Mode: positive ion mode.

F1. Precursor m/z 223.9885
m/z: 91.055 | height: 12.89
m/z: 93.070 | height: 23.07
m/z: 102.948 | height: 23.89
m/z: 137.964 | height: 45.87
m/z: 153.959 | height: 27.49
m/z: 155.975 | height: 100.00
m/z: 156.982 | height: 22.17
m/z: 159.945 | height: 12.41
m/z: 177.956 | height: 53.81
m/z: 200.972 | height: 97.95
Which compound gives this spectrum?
Likely inorganic or metal-containing ion. Retention 475 s.

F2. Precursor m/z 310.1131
m/z: 60.045 | height: 27.08 | ann: C2H6NO+
m/z: 84.045 | height: 21.28 | ann: C4H6NO+
m/z: 112.039 | height: 27.05 | ann: C5H6NO2+ (C6H14O7 lost)
m/z: 121.028 | height: 86.52 | ann: C7H5O2+ (C4H15NO7 lost)
m/z: 151.039 | height: 27.27 | ann: C8H7O3+ (C3H13NO6 lost)
m/z: 167.034 | height: 41.06 | ann: C8H7O4+ (C3H13NO5 lost)
m/z: 179.034 | height: 24.72 | ann: C9H7O4+ (C2H13NO5 lost)
m/z: 197.044 | height: 40.33 | ann: C9H9O5+ (C2H11NO4 lost)
m/z: 274.092 | height: 100.00 | ann: C11H16NO7+ (2 H2O lost)
m/z: 292.101 | height: 21.45
What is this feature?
Likely N-acetylneuraminate, CC(=O)NC1C(O)CC(O)(C(=O)O)OC1C(O)C(O)CO or a close isomer (C11H19NO9, [M+H]+). Class: Organooxygen compounds. Retention 477 s.
Candidates for C11H19NO9 [M+H]+, with the chance of each: N-acetylneuraminate, CC(=O)NC1C(O)CC(O)(C(=O)O)OC1C(O)C(O)CO, p=34% | Aceneuramic acid, CC(=O)NC(C(O)CC(=O)C(=O)O)C(O)C(O)C(O)CO, p=6% | none of these, p=60%

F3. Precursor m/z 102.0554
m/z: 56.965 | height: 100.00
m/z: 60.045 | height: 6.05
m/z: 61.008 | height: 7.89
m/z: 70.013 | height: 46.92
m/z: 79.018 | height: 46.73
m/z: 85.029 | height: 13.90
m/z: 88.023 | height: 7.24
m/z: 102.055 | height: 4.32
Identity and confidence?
Losses from the precursor: NH3 to 85.029. By mass alone: 85.029 C4H5O2+. Retention 480 s.

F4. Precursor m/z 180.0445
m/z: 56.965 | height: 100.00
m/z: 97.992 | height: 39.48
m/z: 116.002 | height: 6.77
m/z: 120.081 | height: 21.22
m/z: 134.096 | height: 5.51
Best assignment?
Likely calcium adduct ion: CaC6H10N3O+. Retention 480 s.

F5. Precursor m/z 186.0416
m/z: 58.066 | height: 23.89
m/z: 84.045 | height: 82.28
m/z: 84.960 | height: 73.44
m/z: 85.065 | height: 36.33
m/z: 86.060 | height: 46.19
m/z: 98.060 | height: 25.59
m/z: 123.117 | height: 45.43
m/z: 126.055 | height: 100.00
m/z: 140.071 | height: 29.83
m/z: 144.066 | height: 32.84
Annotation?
By mass alone: 126.055 C6H8NO2+, 98.060 C5H8NO+, 84.045 C4H6NO+. Retention 481 s.

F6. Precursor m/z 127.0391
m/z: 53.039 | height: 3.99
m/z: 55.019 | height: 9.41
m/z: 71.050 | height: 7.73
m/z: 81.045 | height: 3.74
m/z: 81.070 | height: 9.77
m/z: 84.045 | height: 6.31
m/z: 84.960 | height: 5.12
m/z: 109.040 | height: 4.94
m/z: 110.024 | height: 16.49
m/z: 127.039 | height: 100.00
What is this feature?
Losses from the precursor: C2H2O3 to 53.039. By mass alone: 81.045 C4H5N2+. Retention 483 s.

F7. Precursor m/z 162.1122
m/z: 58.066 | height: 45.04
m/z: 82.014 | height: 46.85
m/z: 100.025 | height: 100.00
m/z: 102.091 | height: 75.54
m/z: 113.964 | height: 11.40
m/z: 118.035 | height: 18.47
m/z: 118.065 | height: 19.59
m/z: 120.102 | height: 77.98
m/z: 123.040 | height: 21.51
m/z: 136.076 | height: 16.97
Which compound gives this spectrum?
The ion is C7H16NO3+. Some main peaks are unassigned, so the spectrum may be mixed. Retention 489 s.

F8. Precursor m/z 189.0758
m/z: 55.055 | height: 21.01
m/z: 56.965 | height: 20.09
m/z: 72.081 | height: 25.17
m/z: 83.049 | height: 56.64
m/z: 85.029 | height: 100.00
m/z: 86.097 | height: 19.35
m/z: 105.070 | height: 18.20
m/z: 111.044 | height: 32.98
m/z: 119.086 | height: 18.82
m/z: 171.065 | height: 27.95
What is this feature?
Losses from the precursor: H2O to 171.065. By mass alone: 119.086 C9H11+, 111.044 C6H7O2+, 85.029 C4H5O2+, 83.049 C5H7O+. Retention 490 s.

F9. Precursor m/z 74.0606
m/z: 56.050 | height: 59.07 | ann: C3H6N+ (H2O lost)
m/z: 57.034 | height: 27.60 | ann: C3H5O+ (NH3 lost)
m/z: 57.045 | height: 7.65
m/z: 57.070 | height: 3.13
m/z: 74.061 | height: 100.00 | ann: precursor
Annotation?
Best ion formula, uncertain: C3H8NO+. Retention 491 s.
Candidates for C3H7NO [M+H]+, with the chance of each: 2-aminoprop-2-en-1-ol, C=C(N)CO, p=15% | N-Methylacetamide, CNC(C)=O, p=11% | Propanamide, CCC(N)=O, p=9% | 3-aminoprop-2-en-1-ol, NC=CCO, p=8% | Aminoacetone, CC(=O)CN, p=7% | none of these, p=50%

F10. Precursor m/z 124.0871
m/z: 66.034 | height: 0.69 | ann: C4H4N+ (C2H6N2 lost)
m/z: 78.034 | height: 3.49 | ann: C5H4N+ (CH6N2 lost)
m/z: 80.050 | height: 12.43 | ann: C5H6N+ (CH4N2 lost)
m/z: 81.053 | height: 2.31
m/z: 83.061 | height: 13.83 | ann: C4H7N2+ (C2H3N lost)
m/z: 96.045 | height: 16.59
m/z: 96.081 | height: 1.07
m/z: 107.060 | height: 5.69 | ann: C6H7N2+ (NH3 lost)
m/z: 112.039 | height: 1.21
m/z: 124.087 | height: 100.00 | ann: precursor
What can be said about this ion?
The ion is C6H10N3+. Retention 492 s.

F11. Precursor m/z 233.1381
m/z: 67.055 | height: 4.22 | ann: C5H7+ (C6H14O5 lost)
m/z: 69.034 | height: 6.81 | ann: C4H5O+ (C7H16O4 lost)
m/z: 71.060 | height: 4.15
m/z: 71.063 | height: 4.39
m/z: 72.081 | height: 5.06
m/z: 87.044 | height: 100.00 | ann: C4H7O2+ (C7H14O3 lost)
m/z: 91.055 | height: 5.47 | ann: C7H7+ (C4H14O5 lost)
m/z: 105.055 | height: 15.95 | ann: C4H9O3+ (C7H12O2 lost)
m/z: 215.088 | height: 6.37
What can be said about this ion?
C11H21O5+; most likely C11H20O5 as [M+H]+. No structure assigned. Retention 494 s.
Candidates for C11H20O5 [M+H]+, with the chance of each: CC(O)CC(=O)OC(C)CC(=O)OC(C)C (in silico), p=10% | none of these, p=90%

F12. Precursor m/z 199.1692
m/z: 55.055 | height: 29.86 | ann: C4H7+ (C8H16O2 lost)
m/z: 69.070 | height: 84.47 | ann: C5H9+ (C7H14O2 lost)
m/z: 74.097 | height: 100.00
m/z: 79.055 | height: 19.56 | ann: C6H7+ (C6H16O2 lost)
m/z: 81.070 | height: 23.30 | ann: C6H9+ (C6H14O2 lost)
m/z: 83.086 | height: 25.49 | ann: C6H11+ (C6H12O2 lost)
m/z: 93.070 | height: 26.25 | ann: C7H9+ (C5H14O2 lost)
m/z: 100.076 | height: 26.54
m/z: 107.085 | height: 12.84 | ann: C8H11+ (C4H12O2 lost)
m/z: 111.117 | height: 39.72 | ann: C8H15+ (C4H8O2 lost)
Identity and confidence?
C12H23O2+; most likely C12H22O2 as [M+H]+. No structure assigned. Retention 494 s.

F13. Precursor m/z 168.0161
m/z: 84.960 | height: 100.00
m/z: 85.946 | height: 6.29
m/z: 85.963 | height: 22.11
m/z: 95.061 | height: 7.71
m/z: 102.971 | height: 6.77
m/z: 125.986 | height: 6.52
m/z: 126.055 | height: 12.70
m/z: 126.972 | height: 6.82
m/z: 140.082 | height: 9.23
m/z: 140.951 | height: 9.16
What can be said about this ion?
Likely inorganic or metal-containing ion. Retention 497 s.

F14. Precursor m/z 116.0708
m/z: 70.066 | height: 100.00 | ann: C4H8N+ pyrrolinium (proline/pyrrolidine immonium)
m/z: 74.097 | height: 17.82
m/z: 116.071 | height: 23.85 | ann: precursor
Identity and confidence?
[M+H]+ of C5H9NO2, probably Proline, O=C(O)C1CCCN1. Class: Carboxylic acids and derivatives. Retention 497 s.
Candidates for C5H9NO2 [M+H]+, with the chance of each: Proline, O=C(O)C1CCCN1, p=81% | 2-(prop-1-enylamino)acetic acid, CC=CNCC(=O)O, p=3% | none of these, p=16%

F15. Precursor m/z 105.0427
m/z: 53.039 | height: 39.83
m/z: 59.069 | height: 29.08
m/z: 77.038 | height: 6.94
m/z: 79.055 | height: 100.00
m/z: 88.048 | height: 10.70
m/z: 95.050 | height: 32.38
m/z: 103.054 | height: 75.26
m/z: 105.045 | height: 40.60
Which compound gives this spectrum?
By mass alone: 77.038 C6H5+. Retention 501 s.

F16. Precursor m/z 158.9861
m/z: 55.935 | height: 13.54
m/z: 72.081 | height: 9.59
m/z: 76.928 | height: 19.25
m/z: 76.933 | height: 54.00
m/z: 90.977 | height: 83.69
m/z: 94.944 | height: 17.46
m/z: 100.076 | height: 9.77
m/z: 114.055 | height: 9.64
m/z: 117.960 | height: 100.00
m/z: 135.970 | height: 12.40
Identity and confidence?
Likely inorganic or metal-containing ion. Retention 503 s.

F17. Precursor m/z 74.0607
m/z: 56.050 | height: 55.72 | ann: C3H6N+ (H2O lost)
m/z: 57.034 | height: 27.69 | ann: C3H5O+ (NH3 lost)
m/z: 57.045 | height: 10.40
m/z: 57.071 | height: 2.83
m/z: 74.061 | height: 100.00 | ann: precursor
Identity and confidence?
Best ion formula, uncertain: C3H8NO+. Retention 503 s.
Candidates for C3H7NO [M+H]+, with the chance of each: 2-aminoprop-2-en-1-ol, C=C(N)CO, p=15% | N-Methylacetamide, CNC(C)=O, p=11% | Propanamide, CCC(N)=O, p=9% | 3-aminoprop-2-en-1-ol, NC=CCO, p=8% | Aminoacetone, CC(=O)CN, p=7% | none of these, p=50%

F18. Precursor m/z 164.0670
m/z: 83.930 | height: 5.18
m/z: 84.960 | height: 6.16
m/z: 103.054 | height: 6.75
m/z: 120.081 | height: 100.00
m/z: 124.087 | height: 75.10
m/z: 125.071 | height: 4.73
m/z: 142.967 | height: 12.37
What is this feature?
By mass alone: 103.054 C8H7+. Retention 503 s.

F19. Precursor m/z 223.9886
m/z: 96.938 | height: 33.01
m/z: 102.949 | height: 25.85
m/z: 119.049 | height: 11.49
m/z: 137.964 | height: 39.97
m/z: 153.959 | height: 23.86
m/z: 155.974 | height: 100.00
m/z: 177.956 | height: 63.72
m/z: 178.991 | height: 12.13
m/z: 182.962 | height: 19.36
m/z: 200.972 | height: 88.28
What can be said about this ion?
Likely inorganic or metal-containing ion. Retention 503 s.

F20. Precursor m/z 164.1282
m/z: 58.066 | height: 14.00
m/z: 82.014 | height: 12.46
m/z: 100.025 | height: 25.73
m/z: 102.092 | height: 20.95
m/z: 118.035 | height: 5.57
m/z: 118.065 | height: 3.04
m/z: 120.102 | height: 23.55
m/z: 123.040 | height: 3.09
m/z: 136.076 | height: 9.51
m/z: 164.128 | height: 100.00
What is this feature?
Best ion formula, uncertain: C7H18NO3+. This spectrum alone may not be enough to confirm it. Retention 504 s.

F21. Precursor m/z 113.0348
m/z: 69.034 | height: 7.74
m/z: 70.029 | height: 42.55 | ann: C3H4NO+ (HNCO lost)
m/z: 70.066 | height: 4.85
m/z: 90.001 | height: 3.07
m/z: 95.024 | height: 4.05 | ann: C4H3N2O+ (H2O lost)
m/z: 96.008 | height: 25.37 | ann: C4H2NO2+ (NH3 lost)
m/z: 96.045 | height: 2.78
m/z: 113.035 | height: 100.00 | ann: precursor
Annotation?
Tentatively Uracil, O=c1cc[nH]c(=O)[nH]1 or a related isomer (C4H4N2O2, [M+H]+). Class: Diazines. Retention 505 s.
Candidates for C4H4N2O2 [M+H]+, with the chance of each: Uracil, O=c1cc[nH]c(=O)[nH]1, p=49% | none of these, p=51%

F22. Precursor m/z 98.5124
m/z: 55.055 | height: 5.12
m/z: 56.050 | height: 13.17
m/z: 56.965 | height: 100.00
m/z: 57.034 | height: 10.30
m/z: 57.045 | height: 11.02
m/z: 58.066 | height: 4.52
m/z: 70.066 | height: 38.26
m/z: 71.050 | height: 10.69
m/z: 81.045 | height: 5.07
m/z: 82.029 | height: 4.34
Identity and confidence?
Unknown. Retention 505 s.

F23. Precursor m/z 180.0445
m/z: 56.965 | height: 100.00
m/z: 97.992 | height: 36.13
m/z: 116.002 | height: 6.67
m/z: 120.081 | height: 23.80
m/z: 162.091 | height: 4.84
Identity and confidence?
Likely calcium adduct ion: CaC6H10N3O+. Retention 505 s.

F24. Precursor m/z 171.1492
m/z: 55.055 | height: 20.59 | ann: C4H7+ (C5H12N2O lost)
m/z: 72.045 | height: 99.32 | ann: C3H6NO+ (C6H13N lost)
m/z: 83.049 | height: 10.42 | ann: C5H7O+ (C4H12N2 lost)
m/z: 83.086 | height: 27.37 | ann: C6H11+ (C3H8N2O lost)
m/z: 84.045 | height: 22.81 | ann: C4H6NO+ (C5H13N lost)
m/z: 85.029 | height: 16.85
m/z: 88.953 | height: 43.29
m/z: 89.071 | height: 84.91 | ann: C3H9N2O+ (C6H10 lost)
m/z: 130.050 | height: 18.40
m/z: 171.149 | height: 100.00 | ann: precursor
Which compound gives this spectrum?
C9H19N2O+; most likely C9H18N2O as [M+H]+. No structure assigned. Retention 506 s.
Candidates for C9H18N2O [M+H]+, with the chance of each: 3-Cyclohexyl-1,1-dimethylurea, CN(C)C(=O)NC1CCCCC1, p=35% | none of these, p=65%

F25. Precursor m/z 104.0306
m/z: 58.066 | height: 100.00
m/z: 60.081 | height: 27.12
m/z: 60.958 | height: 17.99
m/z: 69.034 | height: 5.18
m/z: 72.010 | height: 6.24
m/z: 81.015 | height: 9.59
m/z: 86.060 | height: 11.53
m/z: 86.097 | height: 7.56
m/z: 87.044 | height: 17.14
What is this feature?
Unassigned. Retention 507 s.

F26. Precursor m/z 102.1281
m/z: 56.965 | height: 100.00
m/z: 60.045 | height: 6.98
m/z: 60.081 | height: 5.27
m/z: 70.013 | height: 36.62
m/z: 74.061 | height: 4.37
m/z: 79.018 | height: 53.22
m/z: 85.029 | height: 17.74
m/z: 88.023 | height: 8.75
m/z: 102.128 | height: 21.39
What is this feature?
Not annotated. Retention 507 s.

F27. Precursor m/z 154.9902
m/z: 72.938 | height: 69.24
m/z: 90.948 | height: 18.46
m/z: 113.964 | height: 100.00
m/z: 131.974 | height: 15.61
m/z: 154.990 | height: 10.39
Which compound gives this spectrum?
Likely inorganic or metal-containing ion. Retention 508 s.

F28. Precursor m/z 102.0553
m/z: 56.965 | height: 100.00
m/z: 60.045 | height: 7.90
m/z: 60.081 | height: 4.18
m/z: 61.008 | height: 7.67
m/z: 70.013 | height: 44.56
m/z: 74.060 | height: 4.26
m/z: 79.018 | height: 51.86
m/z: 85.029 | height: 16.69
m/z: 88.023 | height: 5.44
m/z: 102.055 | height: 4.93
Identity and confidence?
Best ion formula, uncertain: C4H8NO2+. Some main peaks are unassigned, so the spectrum may be mixed. Retention 510 s.

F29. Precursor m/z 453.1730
m/z: 83.086 | height: 1.85 | ann: C6H11+
m/z: 112.028 | height: 1.57
m/z: 195.062 | height: 14.59 | ann: C8H12NaO4+
m/z: 229.878 | height: 1.77
m/z: 281.099 | height: 23.67 | ann: C12H18NaO6+ (C8H12O4 lost)
m/z: 367.136 | height: 8.12 | ann: C16H24NaO8+ (C4H6O2 lost)
m/z: 453.172 | height: 100.00 | ann: precursor
Annotation?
[M+Na]+ of C20H30O10; best candidate, uncertain: CC1CC(=O)OC(C)CC(=O)OC(C)CC(=O)OC(C)CC(=O)OC(C)CC(=O)O1. Class: Carboxylic acids and derivatives. Retention 512 s.
Candidates for C20H30O10 [M+Na]+, with the chance of each: CC1CC(=O)OC(C)CC(=O)OC(C)CC(=O)OC(C)CC(=O)OC(C)CC(=O)O1, p=50% | CCC1OC(=O)C(CC)OC(=O)C(CC)OC(=O)C(CC)OC(=O)C(CC)OC1=O, p=4% | none of these, p=46%

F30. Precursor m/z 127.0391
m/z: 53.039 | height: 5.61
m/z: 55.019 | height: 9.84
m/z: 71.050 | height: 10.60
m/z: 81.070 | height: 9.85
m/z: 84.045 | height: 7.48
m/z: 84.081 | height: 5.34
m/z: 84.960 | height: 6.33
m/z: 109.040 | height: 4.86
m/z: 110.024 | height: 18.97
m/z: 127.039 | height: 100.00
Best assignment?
Losses from the precursor: C2H2O3 to 53.039. By mass alone: 71.050 C4H7O+. Retention 512 s.

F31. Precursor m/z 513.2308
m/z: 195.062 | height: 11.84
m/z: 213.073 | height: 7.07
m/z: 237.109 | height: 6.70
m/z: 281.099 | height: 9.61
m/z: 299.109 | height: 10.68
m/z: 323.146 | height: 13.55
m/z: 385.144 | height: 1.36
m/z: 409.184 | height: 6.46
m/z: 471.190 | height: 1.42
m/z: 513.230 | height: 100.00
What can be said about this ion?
Not annotated. Retention 513 s.

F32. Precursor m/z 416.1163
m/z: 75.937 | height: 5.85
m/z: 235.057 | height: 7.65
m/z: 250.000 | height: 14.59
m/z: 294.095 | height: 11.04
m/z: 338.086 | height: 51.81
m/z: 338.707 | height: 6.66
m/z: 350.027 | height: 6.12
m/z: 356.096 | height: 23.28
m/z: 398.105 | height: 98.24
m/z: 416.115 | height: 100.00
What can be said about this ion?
C15H23NNaO11+; most likely C15H23NO11 as [M+Na]+. No structure assigned. Retention 514 s.

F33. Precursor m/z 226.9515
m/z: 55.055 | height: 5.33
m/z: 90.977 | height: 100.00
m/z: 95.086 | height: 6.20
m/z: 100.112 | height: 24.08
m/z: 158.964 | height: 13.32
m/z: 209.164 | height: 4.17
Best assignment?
Likely salt cluster ion: C3H3O6Na4+. Retention 514 s.

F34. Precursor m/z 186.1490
m/z: 58.066 | height: 37.65 | ann: C3H8N+ (C7H12O2 lost)
m/z: 81.070 | height: 30.30 | ann: C6H9+ (C4H11NO2 lost)
m/z: 84.045 | height: 85.40 | ann: C4H6NO+ (C6H14O lost)
m/z: 84.960 | height: 76.46
m/z: 85.065 | height: 34.91 | ann: C5H9O+ (C5H11NO lost)
m/z: 86.060 | height: 55.71 | ann: C4H8NO+ (C6H12O lost)
m/z: 123.117 | height: 43.90 | ann: C9H15+ (CH5NO2 lost)
m/z: 126.055 | height: 100.00
m/z: 144.065 | height: 36.52
m/z: 186.149 | height: 80.42 | ann: precursor
What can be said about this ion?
C10H20NO2+; most likely C10H19NO2 as [M+H]+. No structure assigned. Retention 514 s.
Candidates for C10H19NO2 [M+H]+, with the chance of each: 4-hydroxy-2,2,6,6-tetramethylpiperidine-1-carbaldehyde, CC1(C)CC(O)CC(C)(C)N1C=O, p=9% | CC(C)=CCCC(C)C(N)C(=O)O (in silico), p=4% | none of these, p=87%

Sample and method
Instrument: Q Exactive Plus
Sample metadata: run type: blank
Title: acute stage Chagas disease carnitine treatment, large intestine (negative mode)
